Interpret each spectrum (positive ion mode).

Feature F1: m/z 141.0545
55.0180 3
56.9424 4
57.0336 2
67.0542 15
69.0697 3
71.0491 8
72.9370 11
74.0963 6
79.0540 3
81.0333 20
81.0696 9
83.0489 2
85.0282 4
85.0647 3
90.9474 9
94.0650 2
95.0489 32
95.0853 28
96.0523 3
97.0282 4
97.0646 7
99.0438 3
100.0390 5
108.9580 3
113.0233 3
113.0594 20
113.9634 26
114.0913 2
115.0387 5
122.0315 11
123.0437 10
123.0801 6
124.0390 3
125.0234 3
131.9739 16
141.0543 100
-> Best ion formula, uncertain: C7H9O3+. Elutes at 2.1 min.
Peaks: 55.0180: C3H3O+ loss of C4H6O2 | 57.0336: C3H5O+ loss of C4H4O2 | 67.0542: C5H7+ loss of C2H2O3 | 69.0697: C5H9+ loss of C2O3 | 71.0491: C4H7O+ loss of C3H2O2 | 79.0540: C6H7+ loss of CH2O3 | 81.0333: C5H5O+ loss of C2H4O2 | 83.0489: C5H7O+ loss of C2H2O2 | 85.0282: C4H5O2+ loss of C3H4O | 85.0647: C5H9O+ loss of C2O2 | 95.0489: C6H7O+ loss of CH2O2 | 97.0282: C5H5O2+ loss of C2H4O | 97.0646: C6H9O+ loss of CO2 | 99.0438: C5H7O2+ loss of C2H2O | 113.0233: C5H5O3+ loss of C2H4 | 113.0594: C6H9O2+ loss of CO | 115.0387: C5H7O3+ loss of C2H2 | 123.0437: C7H7O2+ loss of H2O | 125.0234: C6H5O3+ loss of CH4 | 141.0543: C7H9O3+ (precursor)

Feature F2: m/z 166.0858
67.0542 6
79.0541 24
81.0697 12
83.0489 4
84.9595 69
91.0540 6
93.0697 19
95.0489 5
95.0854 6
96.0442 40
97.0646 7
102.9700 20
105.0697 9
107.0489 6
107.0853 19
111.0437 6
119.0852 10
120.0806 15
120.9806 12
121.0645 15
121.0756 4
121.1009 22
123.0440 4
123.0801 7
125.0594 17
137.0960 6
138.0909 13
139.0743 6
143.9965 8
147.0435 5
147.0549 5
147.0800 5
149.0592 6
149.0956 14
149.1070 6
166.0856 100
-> Ion formula C9H12NO2+; adduct and structure open. Elutes at 2.1 min.
Peaks: 67.0542: C5H7+ loss of C4H5NO2 | 79.0541: C6H7+ loss of C3H5NO2 | 81.0697: C6H9+ loss of C3H3NO2 | 83.0489: C5H7O+ loss of C4H5NO | 91.0540: C7H7+ loss of C2H5NO2 | 93.0697: C7H9+ loss of C2H3NO2 | 95.0489: C6H7O+ loss of C3H5NO | 95.0854: C7H11+ loss of C2HNO2 | 96.0442: C5H6NO+ loss of C4H6O | 97.0646: C6H9O+ loss of C3H3NO | 105.0697: C8H9+ loss of CH3NO2 | 107.0489: C7H7O+ loss of C2H5NO | 107.0853: C8H11+ loss of CHNO2 | 111.0437: C6H7O2+ loss of C3H5N | 120.0806: C8H10N+ loss of CH2O2 | 121.0645: C8H9O+ loss of CH3NO | 123.0440: C7H7O2+ loss of C2H5N | 123.0801: C8H11O+ loss of HNCO | 125.0594: C7H9O2+ loss of C2H3N | 138.0909: C8H12NO+ loss of CO | 139.0743: C8H11O2+ loss of HCN | 149.0592: C9H9O2+ loss of NH3 | 166.0856: C9H12NO2+ (precursor)

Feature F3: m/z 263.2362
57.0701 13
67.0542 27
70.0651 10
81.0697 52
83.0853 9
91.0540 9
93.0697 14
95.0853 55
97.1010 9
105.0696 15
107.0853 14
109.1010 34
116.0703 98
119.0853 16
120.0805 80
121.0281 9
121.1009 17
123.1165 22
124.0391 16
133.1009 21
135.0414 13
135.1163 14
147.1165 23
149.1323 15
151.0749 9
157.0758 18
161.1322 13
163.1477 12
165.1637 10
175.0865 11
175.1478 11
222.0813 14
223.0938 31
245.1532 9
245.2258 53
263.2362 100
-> Mass differences fit H2O to 245.2258. By mass alone: 165.1637 C12H21+, 163.1477 C12H19+, 161.1322 C12H17+, 149.1323 C11H17+, 147.1165 C11H15+, 135.1163 C10H15+, 133.1009 C10H13+, 123.1165 C9H15+, 121.1009 C9H13+, 119.0853 C9H11+, 109.1010 C8H13+, 107.0853 C8H11+, 105.0696 C8H9+, 97.1010 C7H13+, 95.0853 C7H11+, 93.0697 C7H9+, 91.0540 C7H7+, 83.0853 C6H11+, 81.0697 C6H9+, 67.0542 C5H7+, 57.0701 C4H9+. Elutes at 2.1 min.

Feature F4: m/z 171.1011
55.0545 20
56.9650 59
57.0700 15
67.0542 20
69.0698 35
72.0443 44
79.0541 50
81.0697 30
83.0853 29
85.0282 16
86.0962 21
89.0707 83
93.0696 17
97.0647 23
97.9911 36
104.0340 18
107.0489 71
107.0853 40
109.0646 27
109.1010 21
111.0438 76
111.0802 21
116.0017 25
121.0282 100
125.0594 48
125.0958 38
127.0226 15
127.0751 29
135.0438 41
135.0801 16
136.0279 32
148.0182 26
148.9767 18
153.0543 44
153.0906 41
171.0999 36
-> Mass differences fit H2O to 153.0906, CH2O2 to 125.0958, C2H6O to 125.0594, CH2O2 + H2O to 107.0853. By mass alone: 127.0751 C7H11O2+, 125.0958 C8H13O+, 125.0594 C7H9O2+, 111.0802 C7H11O+, 111.0438 C6H7O2+, 109.1010 C8H13+, 109.0646 C7H9O+, 107.0853 C8H11+, 97.0647 C6H9O+, 93.0696 C7H9+, 85.0282 C4H5O2+, 83.0853 C6H11+, 81.0697 C6H9+, 79.0541 C6H7+, 69.0698 C5H9+, 67.0542 C5H7+, 57.0700 C4H9+, 55.0545 C4H7+. Elutes at 2.1 min.

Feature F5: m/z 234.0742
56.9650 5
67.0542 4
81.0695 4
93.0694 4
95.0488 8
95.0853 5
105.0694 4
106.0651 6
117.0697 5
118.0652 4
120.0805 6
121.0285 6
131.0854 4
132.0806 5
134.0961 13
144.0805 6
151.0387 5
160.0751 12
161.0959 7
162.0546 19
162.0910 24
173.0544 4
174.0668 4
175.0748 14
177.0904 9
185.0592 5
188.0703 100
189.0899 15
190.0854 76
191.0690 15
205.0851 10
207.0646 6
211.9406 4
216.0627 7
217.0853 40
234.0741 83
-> Best ion formula, uncertain: C10H13NNaO4+. This ion alone may not settle the call. Elutes at 2.1 min.

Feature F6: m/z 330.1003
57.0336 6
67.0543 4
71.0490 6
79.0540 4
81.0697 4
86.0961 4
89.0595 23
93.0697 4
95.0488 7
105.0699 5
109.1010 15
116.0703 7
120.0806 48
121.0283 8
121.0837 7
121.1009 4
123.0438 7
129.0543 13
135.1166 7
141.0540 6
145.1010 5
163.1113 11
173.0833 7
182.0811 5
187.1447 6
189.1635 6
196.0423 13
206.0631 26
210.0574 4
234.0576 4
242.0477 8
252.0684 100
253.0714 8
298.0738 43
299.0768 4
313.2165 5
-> C14H20NO6S+; most likely C14H19NO6S as [M+H]+. No structure assigned. This scan alone may not settle the call. Elutes at 2.1 min.
Peaks: 57.0336: C3H5O+ | 71.0490: C4H7O+ | 79.0540: C6H7+ | 81.0697: C6H9+ | 86.0961: C5H12N+ | 89.0595: C4H9O2+ | 95.0488: C6H7O+ | 105.0699: C8H9+ | 109.1010: C8H13+ | 116.0703: C5H10NO2+ | 120.0806: C8H10N+ | 121.0283: C7H5O2+ | 121.1009: C9H13+ | 123.0438: C7H7O2+ | 129.0543: C6H9O3+ | 135.1166: C10H15+ | 141.0540: C7H9O3+ | 145.1010: C11H13+ | 163.1113: C11H15O+ | 182.0811: C9H12NO3+ | 196.0423: C9H10NO2S+ | 206.0631: C11H12NOS+ | 242.0477: C10H12NO4S+ loss of C4H8O2 | 252.0684: C12H14NO3S+ loss of C2H6O3 | 298.0738: C13H16NO5S+ loss of CH4O

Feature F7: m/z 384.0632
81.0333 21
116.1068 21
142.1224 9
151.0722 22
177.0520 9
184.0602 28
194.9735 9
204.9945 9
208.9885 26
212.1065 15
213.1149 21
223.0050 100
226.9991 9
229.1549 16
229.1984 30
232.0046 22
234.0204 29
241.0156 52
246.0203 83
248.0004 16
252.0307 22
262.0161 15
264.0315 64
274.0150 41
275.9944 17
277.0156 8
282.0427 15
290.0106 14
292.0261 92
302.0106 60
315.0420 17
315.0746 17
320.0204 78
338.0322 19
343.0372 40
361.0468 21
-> By mass alone: 142.1224 C8H16NO+, 116.1068 C6H14NO+, 81.0333 C5H5O+. Elutes at 2.1 min.

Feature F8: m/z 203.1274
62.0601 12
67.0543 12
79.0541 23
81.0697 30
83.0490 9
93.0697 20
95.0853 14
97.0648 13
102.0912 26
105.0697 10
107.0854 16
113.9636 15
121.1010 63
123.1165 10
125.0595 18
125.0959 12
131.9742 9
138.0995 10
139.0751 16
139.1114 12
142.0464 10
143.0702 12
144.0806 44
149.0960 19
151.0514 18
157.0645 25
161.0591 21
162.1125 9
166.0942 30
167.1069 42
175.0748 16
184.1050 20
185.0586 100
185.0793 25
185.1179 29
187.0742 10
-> C10H19O4+; most likely C10H18O4 as [M+H]+. No structure assigned. Elutes at 2.1 min.

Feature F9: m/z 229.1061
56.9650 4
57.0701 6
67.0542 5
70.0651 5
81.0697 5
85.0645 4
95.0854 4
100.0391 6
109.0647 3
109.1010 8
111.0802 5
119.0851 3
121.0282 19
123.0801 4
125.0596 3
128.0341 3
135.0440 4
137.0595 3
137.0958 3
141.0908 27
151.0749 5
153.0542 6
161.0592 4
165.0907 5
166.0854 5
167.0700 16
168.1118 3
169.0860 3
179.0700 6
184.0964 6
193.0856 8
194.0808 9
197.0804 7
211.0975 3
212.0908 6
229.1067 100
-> Mass differences fit CH4O to 197.0804, 2 H2O to 193.0856, CH2O2 + H2O to 165.0907, C6H10O5 to 67.0542. By mass alone: 169.0860 C9H13O3+, 153.0542 C8H9O3+, 141.0908 C8H13O2+, 137.0958 C9H13O+, 137.0595 C8H9O2+, 125.0596 C7H9O2+, 123.0801 C8H11O+, 119.0851 C9H11+, 111.0802 C7H11O+, 109.1010 C8H13+, 109.0647 C7H9O+, 95.0854 C7H11+, 85.0645 C5H9O+, 81.0697 C6H9+, 70.0651 C4H8N+, 67.0542 C5H7+, 57.0701 C4H9+. Often a marker: 70.0651 (proline immonium); isomers are possible. Elutes at 2.1 min.

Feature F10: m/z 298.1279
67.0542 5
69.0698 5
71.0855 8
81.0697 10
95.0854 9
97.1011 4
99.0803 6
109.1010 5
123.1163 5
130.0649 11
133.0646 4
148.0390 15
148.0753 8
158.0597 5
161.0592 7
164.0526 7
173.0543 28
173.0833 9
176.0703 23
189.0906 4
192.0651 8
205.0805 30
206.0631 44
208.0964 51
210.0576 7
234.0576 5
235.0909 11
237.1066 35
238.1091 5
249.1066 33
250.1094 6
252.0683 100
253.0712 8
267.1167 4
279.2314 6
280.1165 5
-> Best ion formula, uncertain: C14H20NO6+. Some main peaks are unassigned, so the spectrum may be mixed. Elutes at 2.2 min.

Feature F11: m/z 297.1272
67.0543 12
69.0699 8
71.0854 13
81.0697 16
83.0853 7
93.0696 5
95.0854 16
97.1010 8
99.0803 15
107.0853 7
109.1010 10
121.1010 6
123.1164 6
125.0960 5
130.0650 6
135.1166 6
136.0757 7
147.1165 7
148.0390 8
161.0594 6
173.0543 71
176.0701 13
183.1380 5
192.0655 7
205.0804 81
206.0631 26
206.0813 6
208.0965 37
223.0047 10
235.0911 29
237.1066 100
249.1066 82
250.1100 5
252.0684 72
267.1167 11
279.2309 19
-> Best ion formula, uncertain: C9H18N6NaO4+. This scan alone may not settle the call. Elutes at 2.2 min.
Structure candidates for C9H18N6O4 [M+Na]+, most likely first: COCN(CO)c1nc(N)nc(N(CO)COC)n1 (in silico): 8% | COCN(COC)c1nc(N)nc(N(CO)CO)n1: 5% | COCNc1nc(NCOC)nc(N(CO)CO)n1: 4% | something else: 83%
Peaks: 67.0543: C5H7+ | 69.0699: C5H9+ | 71.0854: C5H11+ | 205.0804: C6H10N6NaO+ loss of C3H8O3 | 235.0911: C7H12N6NaO2+ loss of C2H6O2 | 237.1066: C7H14N6NaO2+ loss of C2H4O2 | 249.1066: C8H14N6NaO2+ loss of CH4O2 | 267.1167: C8H16N6NaO3+ loss of CH2O

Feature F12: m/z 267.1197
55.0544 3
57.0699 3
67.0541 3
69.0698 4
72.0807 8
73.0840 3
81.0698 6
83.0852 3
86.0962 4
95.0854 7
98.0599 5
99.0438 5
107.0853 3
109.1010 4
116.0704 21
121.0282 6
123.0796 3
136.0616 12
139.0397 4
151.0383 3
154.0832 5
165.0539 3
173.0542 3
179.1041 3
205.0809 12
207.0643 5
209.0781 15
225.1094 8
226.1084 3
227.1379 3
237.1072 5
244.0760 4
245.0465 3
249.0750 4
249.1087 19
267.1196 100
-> Formula candidates: C10H15N6O3+, score 0.57. Top candidate: [M+H]+ of C10H14N6O3. If C10H15N6O3+: main product ions: 249.1087 C10H13N6O2+, 225.1094 C8H13N6O2+, 209.0781 C7H9N6O2+, 179.1041 C7H11N6+, 136.0616 C5H6N5+, 116.0704 C5H10NO2+, 99.0438 C5H7O2+, 98.0599 C5H8NO+, 86.0962 C5H12N+, 83.0852 C6H11+, 81.0698 C6H9+, 72.0807 C4H10N+, 69.0698 C5H9+, 67.0541 C5H7+, 57.0699 C4H9+, 55.0544 C4H7+. Mass differences fit H2O to 249.1087, C2H2O to 225.1094. Elutes at 2.2 min.

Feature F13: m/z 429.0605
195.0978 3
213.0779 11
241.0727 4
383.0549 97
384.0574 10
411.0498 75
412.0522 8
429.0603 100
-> Mass differences fit H2O to 411.0498, CH2O2 to 383.0549. Elutes at 2.2 min.

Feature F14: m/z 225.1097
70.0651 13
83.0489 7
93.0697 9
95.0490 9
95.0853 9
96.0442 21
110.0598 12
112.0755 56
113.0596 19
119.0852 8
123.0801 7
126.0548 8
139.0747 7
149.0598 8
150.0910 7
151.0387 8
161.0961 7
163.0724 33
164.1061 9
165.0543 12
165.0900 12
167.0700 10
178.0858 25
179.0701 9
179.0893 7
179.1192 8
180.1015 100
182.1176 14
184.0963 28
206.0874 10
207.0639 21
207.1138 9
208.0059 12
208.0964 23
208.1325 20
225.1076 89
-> Mass differences fit C2H4O2 to 165.0900. By mass alone: 150.0910 C9H12NO+, 113.0596 C6H9O2+, 95.0853 C7H11+, 83.0489 C5H7O+, 70.0651 C4H8N+. Elutes at 2.2 min.

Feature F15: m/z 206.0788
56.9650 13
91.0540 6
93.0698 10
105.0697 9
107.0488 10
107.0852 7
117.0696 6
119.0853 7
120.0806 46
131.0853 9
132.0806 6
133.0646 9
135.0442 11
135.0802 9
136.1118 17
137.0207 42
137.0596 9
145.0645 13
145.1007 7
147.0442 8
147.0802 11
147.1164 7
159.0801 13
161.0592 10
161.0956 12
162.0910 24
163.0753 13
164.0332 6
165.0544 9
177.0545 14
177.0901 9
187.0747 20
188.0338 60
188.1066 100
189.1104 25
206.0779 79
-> Best ion formula, uncertain: C9H13NNaO3+. This scan alone may not settle the call. Elutes at 2.2 min.

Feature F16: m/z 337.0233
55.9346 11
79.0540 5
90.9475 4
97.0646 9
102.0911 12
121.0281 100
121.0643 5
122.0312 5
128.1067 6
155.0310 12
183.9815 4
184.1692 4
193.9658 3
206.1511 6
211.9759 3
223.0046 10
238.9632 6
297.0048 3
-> By mass alone: 128.1067 C7H14NO+, 102.0911 C5H12NO+, 97.0646 C6H9O+. Elutes at 2.3 min.

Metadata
MS platform: Q Exactive
Run type: pooled QC
Method: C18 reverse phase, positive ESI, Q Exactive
Title: Chemical and Genetic Fungal Diversity
